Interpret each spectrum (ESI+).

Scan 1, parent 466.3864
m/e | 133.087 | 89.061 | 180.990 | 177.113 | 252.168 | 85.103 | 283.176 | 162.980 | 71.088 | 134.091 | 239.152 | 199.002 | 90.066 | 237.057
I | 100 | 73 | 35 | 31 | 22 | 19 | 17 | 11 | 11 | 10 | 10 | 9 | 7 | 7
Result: By mass alone: 89.061 C4H9O2+, 85.103 C6H13+. Retention 448 s.

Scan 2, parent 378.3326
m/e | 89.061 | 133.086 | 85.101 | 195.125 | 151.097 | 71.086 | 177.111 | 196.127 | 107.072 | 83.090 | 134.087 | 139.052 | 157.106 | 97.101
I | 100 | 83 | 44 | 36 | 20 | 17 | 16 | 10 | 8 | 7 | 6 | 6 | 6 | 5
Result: By mass alone: 97.101 C7H13+, 89.061 C4H9O2+, 85.101 C6H13+, 71.086 C5H11+. Retention 451 s.

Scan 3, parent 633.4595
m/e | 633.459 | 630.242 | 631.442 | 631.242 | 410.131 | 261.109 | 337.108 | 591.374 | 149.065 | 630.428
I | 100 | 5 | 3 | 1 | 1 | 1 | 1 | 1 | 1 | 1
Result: Tentative composition C32H66NaO10+. Another ion of the same compound would help confirm this. Retention 461 s.

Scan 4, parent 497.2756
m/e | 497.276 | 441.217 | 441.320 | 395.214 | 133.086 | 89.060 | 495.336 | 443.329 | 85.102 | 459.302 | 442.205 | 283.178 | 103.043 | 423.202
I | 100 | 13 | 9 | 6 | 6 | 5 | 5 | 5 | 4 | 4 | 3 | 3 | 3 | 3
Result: Tentative composition C24H42NaO9+. A better scan would help confirm this. Retention 461 s.

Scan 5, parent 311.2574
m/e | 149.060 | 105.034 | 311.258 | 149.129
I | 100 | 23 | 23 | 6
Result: Tentative composition C19H35O3+. Another ion of the same compound would help confirm this. Retention 461 s.

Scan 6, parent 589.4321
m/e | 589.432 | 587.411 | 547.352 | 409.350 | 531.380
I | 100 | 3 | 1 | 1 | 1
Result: Tentative composition C30H62NaO9+. Another ion of the same compound would help confirm this. Retention 462 s.

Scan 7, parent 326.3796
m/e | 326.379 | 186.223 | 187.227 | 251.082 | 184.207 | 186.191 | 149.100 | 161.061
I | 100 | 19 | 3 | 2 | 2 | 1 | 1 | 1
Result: Likely Didecyl-dimethylammonium, CCCCCCCCCC[N+](C)(C)CCCCCCCCCC or a close isomer (C22H48N, [M]+). Likely class: Organonitrogen compounds. A better scan would help confirm this. Retention 465 s.
Peaks:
184.207: C12H26N+
186.223: C12H28N+
326.379: C22H48N+ (precursor)
Possible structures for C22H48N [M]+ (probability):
Didecyl-dimethylammonium, CCCCCCCCCC[N+](C)(C)CCCCCCCCCC, p=0.71
dimethyl-bis(8-methylnonyl)azanium, CC(C)CCCCCCC[N+](C)(C)CCCCCCCC(C)C, p=0.03
not listed, p=0.26

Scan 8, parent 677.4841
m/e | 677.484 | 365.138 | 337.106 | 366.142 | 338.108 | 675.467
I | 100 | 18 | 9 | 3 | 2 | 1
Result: Tentative composition C34H70NaO11+. Another ion of the same compound would help confirm this. Retention 466 s.

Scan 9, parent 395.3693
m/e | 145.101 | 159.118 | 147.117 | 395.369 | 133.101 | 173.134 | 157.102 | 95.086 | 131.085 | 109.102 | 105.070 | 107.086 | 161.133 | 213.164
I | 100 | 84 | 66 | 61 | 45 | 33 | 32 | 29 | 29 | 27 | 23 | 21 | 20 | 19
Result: Tentative composition C29H47+. Likely class: Steroids and steroid derivatives. Retention 472 s.
Peaks:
95.086: C7H11+
105.070: C8H9+
107.086: C8H11+
109.102: C8H13+
131.085: C10H11+
133.101: C10H13+
145.101: C11H13+
147.117: C11H15+
157.102: C12H13+
159.118: C12H15+
161.133: C12H17+
173.134: C13H17+
213.164: C16H21+
395.369: C29H47+ (precursor)
Possible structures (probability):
Ikshusterol, CCC(CCC(C)C1CCC2C3C(O)C=C4CC(O)CCC4(C)C3CCC12C)C(C)C as [M+H-2H2O]+, p=0.19
Stigmast-4-ene-3,6-diol, CCC(CCC(C)C1CCC2C3CC(O)C4=CC(O)CCC4(C)C3CCC12C)C(C)C as [M+H-2H2O]+, p=0.04
CCC(CCC(C)C1CCC2C3C=CC4=CC=CCC4(C)C3CCC12C)C(C)C as [M+H]+, p=0.04
not listed, p=0.73

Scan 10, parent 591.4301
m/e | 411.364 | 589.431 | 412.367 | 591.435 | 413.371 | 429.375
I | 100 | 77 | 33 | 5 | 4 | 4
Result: Composition C35H59O7+; not identified further. A better scan would help confirm this. Retention 477 s.

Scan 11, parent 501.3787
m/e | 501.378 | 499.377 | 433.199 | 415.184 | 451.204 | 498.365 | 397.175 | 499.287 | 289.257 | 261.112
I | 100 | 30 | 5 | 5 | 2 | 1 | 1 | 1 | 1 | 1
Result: Tentative composition C26H54NaO7+. Another ion of the same compound would help confirm this. Retention 480 s.

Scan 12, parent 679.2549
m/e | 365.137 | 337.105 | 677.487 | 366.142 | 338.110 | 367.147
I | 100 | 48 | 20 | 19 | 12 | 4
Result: Ranked ion formulas (unconfirmed): C40H39O10+ (score 0.18, explains 79%). Retention 485 s.

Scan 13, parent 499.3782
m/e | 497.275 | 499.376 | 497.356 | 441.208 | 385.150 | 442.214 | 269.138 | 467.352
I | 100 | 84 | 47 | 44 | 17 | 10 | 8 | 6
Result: Tentative composition C32H51O4+. A better scan would help confirm this. Much of the strong signal is not assigned to this ion. Retention 491 s.

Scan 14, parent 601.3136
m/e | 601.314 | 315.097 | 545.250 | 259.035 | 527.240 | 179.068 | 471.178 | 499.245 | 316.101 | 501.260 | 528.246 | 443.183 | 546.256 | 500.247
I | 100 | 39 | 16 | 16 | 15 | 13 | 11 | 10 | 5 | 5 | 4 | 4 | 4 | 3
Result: Ion C28H51NaO10P+, likely [M+Na]+ of C28H51O10P; structure open. A better scan would help confirm this. Retention 492 s.
Peaks:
179.068: C8H12NaO3+
443.183: C19H33NaO8P+
471.178: C20H33NaO9P+
527.240: C24H41NaO9P+
545.250: C24H43NaO10P+
601.314: C28H51NaO10P+ (precursor)

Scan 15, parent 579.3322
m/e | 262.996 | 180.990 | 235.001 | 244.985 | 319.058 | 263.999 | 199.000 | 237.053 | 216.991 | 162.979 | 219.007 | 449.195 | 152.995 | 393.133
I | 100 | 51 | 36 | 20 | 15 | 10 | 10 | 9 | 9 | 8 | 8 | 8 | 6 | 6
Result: Ion C28H52O10P+, likely [M+H]+ of C28H51O10P; structure open. A better scan would help confirm this. Retention 492 s.
Peaks:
152.995: C3H6O5P+
162.979: C4H4O5P+
180.990: C4H6O6P+
199.000: C4H8O7P+
216.991: C7H6O6P+
244.985: C8H6O7P+
393.133: C16H26O9P+
449.195: C20H34O9P+
Possible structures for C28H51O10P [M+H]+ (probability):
CCCCOC(=O)CC(C(=O)OCCCC)P(=O)(OCCCC)C(CC(=O)OCCCC)C(=O)OCCCC (in silico), p=0.13
not listed, p=0.87

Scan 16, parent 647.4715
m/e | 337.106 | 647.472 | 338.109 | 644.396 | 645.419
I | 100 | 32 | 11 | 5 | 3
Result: Ranked ion formulas (unconfirmed): C33H68NaO10+ (score 0.08, explains 65%). Retention 502 s.

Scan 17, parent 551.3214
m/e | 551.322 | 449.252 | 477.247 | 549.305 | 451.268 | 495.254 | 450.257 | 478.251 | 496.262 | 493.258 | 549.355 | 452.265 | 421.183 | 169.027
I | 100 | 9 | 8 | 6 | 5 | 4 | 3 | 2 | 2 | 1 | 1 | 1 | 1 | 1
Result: Tentative composition C28H48NaO9+. Another ion of the same compound would help confirm this. Retention 503 s.
Peaks:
421.183: C20H30NaO8+
477.247: C24H38NaO8+
495.254: C24H40NaO9+
551.322: C28H48NaO9+ (precursor)

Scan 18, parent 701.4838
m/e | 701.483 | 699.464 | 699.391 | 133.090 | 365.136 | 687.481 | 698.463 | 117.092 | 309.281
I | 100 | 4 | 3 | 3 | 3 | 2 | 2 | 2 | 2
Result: Tentative composition C36H70NaO11+. A better scan would help confirm this. Retention 507 s.

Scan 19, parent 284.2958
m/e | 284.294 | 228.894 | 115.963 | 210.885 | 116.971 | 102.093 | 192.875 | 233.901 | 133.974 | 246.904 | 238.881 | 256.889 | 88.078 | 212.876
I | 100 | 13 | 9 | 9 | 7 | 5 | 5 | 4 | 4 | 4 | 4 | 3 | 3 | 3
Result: Reads as inorganic or metal-containing ion. Retention 510 s.

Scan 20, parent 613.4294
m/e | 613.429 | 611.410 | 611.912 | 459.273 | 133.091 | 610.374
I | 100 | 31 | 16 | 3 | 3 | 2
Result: Composition C32H62NaO9+; not identified further. Another ion of the same compound would help confirm this. Retention 511 s.

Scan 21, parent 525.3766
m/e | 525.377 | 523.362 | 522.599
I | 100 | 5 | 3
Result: Tentative composition C28H54NaO7+. A better scan would help confirm this. Retention 512 s.

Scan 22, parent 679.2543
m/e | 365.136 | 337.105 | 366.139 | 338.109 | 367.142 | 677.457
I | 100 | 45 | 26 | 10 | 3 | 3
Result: Ranked ion formulas (unconfirmed): C33H43O15+ (score 0.11, explains 79%). Retention 515 s.

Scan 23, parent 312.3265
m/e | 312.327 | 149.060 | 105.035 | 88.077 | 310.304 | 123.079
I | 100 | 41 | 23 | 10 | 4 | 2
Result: Composition C20H42NO+; not identified further. A better scan would help confirm this. Retention 531 s.

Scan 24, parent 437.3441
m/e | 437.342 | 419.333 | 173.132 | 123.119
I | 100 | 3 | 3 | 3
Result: Tentative composition C30H45O2+. Retention 531 s.
Peaks:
123.119: C9H15+
173.132: C13H17+
419.333: C30H43O+
437.342: C30H45O2+ (precursor)

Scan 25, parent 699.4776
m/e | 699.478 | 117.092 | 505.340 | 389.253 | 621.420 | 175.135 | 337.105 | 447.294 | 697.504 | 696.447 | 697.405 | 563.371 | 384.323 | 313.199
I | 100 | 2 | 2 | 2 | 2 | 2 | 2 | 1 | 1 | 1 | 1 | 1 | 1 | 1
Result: Tentative composition C38H69NO8P+. The selected precursor is its M+1 isotope peak. Retention 538 s.

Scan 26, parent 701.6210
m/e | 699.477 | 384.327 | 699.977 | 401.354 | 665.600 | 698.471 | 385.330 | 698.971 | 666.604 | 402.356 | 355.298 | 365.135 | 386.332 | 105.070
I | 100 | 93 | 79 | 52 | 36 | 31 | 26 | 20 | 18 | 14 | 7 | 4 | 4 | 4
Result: Tentative composition C44H81N2O4+. Retention 543 s.

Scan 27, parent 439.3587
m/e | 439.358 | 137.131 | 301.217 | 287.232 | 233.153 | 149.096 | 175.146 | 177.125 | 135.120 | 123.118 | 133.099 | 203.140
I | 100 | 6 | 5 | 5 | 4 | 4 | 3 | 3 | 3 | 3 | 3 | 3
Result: Tentative composition C30H47O2+. Retention 544 s.
Peaks:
123.118: C9H15+
137.131: C10H17+
149.096: C10H13O+
233.153: C15H21O2+
301.217: C20H29O2+
439.358: C30H47O2+ (precursor)
Possible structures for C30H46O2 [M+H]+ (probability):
CC1CCC2(C)CCC3(C)C(=CC(=O)C4C5(C)CCC(=O)C(C)(C)C5CCC43C)C2C1C, p=0.23
Olean-12-ene-3,11-dione, CC1(C)CCC2(C)CCC3(C)C(=CC(=O)C4C5(C)CCC(=O)C(C)(C)C5CCC43C)C2C1, p=0.08
not listed, p=0.69

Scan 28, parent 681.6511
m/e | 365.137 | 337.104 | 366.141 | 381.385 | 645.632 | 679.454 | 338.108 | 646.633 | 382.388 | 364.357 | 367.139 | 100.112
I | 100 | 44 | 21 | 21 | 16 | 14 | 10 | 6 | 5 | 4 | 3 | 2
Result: Composition C42H85N2O4+; not identified further. A better scan would help confirm this. Much of the strong signal is not assigned to this ion. Retention 546 s.

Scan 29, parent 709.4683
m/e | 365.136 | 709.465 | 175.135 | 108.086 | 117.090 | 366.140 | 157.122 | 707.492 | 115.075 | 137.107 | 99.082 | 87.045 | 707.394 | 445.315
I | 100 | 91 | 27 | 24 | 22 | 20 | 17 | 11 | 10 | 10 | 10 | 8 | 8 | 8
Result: By mass alone: 87.045 C4H7O2+. Ranked ion formulas (unconfirmed): C43H65O8+ (score 0.14, explains 78%). Retention 551 s.

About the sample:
Source: Homo sapiens
Mass spectrometer: maXis
Preparation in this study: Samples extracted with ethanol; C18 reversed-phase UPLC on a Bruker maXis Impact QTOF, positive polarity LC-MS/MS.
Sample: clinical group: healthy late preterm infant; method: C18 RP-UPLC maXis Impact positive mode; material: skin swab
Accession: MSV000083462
